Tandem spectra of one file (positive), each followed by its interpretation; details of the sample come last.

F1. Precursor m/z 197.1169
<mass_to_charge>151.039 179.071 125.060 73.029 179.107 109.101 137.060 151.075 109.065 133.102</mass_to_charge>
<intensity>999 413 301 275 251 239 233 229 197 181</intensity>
<annotation>"" "" "C7H9O2+ (C4H8O lost)" "C3H5O2+ (C8H12O lost)" "C11H15O2+ (H2O lost)" "C8H13+ (C3H4O3 lost)" "C8H9O2+ (C3H8O lost)" "C9H11O2+ (C2H6O lost)" "C7H9O+ (C4H8O2 lost)" ""</annotation>
Call: Ion formula C11H17O3+; adduct and structure open. It comes off at 8.7 min.
Chance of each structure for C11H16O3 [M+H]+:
  Loliolide, CC1(C)CC(O)CC2(C)OC(=O)C=C12 (10%)
  something else (90%)

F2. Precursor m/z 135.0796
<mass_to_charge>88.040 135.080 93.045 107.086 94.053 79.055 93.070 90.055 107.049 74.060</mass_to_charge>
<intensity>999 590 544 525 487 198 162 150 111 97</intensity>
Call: Tentative composition C9H11O+. This ion alone may not settle the call. It comes off at 8.7 min.

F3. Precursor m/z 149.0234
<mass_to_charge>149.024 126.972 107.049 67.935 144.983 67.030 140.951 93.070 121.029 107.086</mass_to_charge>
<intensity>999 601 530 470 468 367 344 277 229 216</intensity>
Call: Tentative composition C8H5O3+. This scan alone may not settle the call. Some main peaks are unassigned, so the spectrum may be mixed. It comes off at 8.8 min.

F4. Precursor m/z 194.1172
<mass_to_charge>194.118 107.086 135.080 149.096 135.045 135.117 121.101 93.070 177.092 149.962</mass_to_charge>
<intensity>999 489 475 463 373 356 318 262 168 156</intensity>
<annotation>"precursor" "C8H11+ (C3H5NO2 lost)" "C9H11O+ (C2H5NO lost)" "C10H13O+ (CH3NO lost)" "C8H7O2+ (C3H9N lost)" "C10H15+ (CHNO2 lost)" "" "C7H9+ (C4H7NO2 lost)" "C11H13O2+ (NH3 lost)" ""</annotation>
Call: Ion formula C11H16NO2+; adduct and structure open. This scan alone may not settle the call. It comes off at 8.8 min.

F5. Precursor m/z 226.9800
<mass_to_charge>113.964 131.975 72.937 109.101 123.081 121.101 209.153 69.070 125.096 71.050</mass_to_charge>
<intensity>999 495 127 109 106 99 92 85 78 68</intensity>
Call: Probably not a sample metabolite as such: iron adduct ion, FeC8H10NOCl+. It comes off at 8.8 min.

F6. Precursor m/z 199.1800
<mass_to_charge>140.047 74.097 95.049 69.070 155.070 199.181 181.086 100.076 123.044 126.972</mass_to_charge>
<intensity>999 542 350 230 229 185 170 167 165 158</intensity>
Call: C11H23N2O+; most likely C11H22N2O as [M+H]+. No structure assigned. Some main peaks are unassigned, so the spectrum may be mixed. It comes off at 8.8 min.

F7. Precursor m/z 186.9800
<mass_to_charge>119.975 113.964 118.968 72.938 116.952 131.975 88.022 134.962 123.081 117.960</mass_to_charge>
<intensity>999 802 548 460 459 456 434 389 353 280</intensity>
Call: Reads as inorganic or metal-containing ion. It comes off at 8.9 min.

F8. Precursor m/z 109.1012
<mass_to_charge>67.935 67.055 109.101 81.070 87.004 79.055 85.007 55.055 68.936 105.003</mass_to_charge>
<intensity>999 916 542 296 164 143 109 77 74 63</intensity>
<annotation>"" "C5H7+ (C3H6 lost)" "precursor" "C6H9+ (C2H4 lost)" "" "C6H7+ (C2H6 lost)" "" "C4H7+ (C4H6 lost)" "" ""</annotation>
Call: Ion formula C8H13+; adduct and structure open. It comes off at 8.9 min.
Chance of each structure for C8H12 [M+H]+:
  4-Vinylcyclohexene, C=CC1CC=CCC1 (6%)
  1,3-Octadiene, C1=CCCCCC=C1 (4%)
  something else (90%)

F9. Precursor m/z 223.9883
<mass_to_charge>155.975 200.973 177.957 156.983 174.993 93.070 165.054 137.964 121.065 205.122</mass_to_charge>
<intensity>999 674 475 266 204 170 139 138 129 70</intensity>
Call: Reads as inorganic or metal-containing ion. It comes off at 8.9 min.

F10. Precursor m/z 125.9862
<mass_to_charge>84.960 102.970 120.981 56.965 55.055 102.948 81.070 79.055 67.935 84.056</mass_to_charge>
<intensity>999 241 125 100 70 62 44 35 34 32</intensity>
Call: Probably not a sample metabolite as such: calcium adduct ion, CaC3H4NO2+. It comes off at 8.9 min.

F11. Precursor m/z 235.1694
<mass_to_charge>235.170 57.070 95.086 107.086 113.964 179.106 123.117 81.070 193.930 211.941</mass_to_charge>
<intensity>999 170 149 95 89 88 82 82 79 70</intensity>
<annotation>"precursor" "C4H9+ (C11H14O2 lost)" "C7H11+ (C8H12O2 lost)" "C8H11+ (C7H12O2 lost)" "" "C11H15O2+ (C4H8 lost)" "C9H15+ (C6H8O2 lost)" "C6H9+ (C9H14O2 lost)" "" ""</annotation>
Call: C15H23O2+; most likely C15H22O2 as [M+H]+. No structure assigned. It comes off at 8.9 min.

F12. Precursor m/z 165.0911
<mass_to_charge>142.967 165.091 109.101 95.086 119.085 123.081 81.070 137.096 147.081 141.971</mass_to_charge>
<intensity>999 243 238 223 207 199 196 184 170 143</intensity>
<annotation>"" "precursor" "C8H13+ (C2O2 lost)" "C7H11+ (C3H2O2 lost)" "C9H11+ (CH2O2 lost)" "" "C6H9+ (C4H4O2 lost)" "C9H13O+ (CO lost)" "C10H11O+ (H2O lost)" ""</annotation>
Call: Ion formula C10H13O2+; adduct and structure open. It comes off at 8.9 min.

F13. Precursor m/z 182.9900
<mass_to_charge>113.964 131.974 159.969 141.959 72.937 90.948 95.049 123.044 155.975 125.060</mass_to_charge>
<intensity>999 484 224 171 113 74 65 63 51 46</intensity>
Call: Reads as inorganic or metal-containing ion. This scan alone may not settle the call. It comes off at 9.0 min.

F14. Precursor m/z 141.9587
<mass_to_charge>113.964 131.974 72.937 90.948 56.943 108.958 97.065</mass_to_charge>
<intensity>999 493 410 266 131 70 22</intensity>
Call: Reads as inorganic or metal-containing ion. It comes off at 9.0 min.

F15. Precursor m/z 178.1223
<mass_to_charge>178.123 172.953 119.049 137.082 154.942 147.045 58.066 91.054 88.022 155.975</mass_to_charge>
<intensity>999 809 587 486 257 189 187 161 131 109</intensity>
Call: Tentative composition C11H16NO+. The call may need more than this one scan. It comes off at 9.0 min.

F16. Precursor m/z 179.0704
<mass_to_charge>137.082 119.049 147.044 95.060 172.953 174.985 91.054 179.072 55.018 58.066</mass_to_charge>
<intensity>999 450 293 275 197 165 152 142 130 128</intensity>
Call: Ion formula C10H11O3+; adduct and structure open. It comes off at 9.0 min.

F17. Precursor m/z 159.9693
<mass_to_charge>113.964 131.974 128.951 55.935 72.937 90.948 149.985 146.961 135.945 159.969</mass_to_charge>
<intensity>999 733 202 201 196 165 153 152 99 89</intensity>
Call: Reads as inorganic or metal-containing ion. It comes off at 9.0 min.

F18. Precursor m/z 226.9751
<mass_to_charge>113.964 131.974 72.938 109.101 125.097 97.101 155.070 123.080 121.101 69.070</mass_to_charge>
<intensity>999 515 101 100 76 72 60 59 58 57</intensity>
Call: Probably not a sample metabolite as such: iron adduct ion, FeC6H7N2O4+. It comes off at 9.0 min.

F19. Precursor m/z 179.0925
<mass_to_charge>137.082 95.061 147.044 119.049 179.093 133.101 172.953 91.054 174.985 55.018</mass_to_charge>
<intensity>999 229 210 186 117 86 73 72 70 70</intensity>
<annotation>"C6H9N4+ (C2H2O lost)" "C5H7N2+ (C3H4N2O lost)" "" "" "precursor" "" "" "" "" "C3H3O+ (C5H8N4 lost)"</annotation>
Call: Tentative composition C8H11N4O+. The call may need more than this one scan. It comes off at 9.0 min.

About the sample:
Organism or sample type: Homo sapiens
Instrument: Q Exactive
Study design: Metabolomics of human urine, feces and swabs of skin, oral, nasal, anal and vaginal sites from women living along an urbanization gradient, from jungle villages to the city. The design compares rural and urban living within each body site.
Clinical group: healthy
Material: feces
Method: C18 positive ESI, Q Exactive
Extract: ethanol-water (9:1)
Title: Amerindians UrbanizationGradient
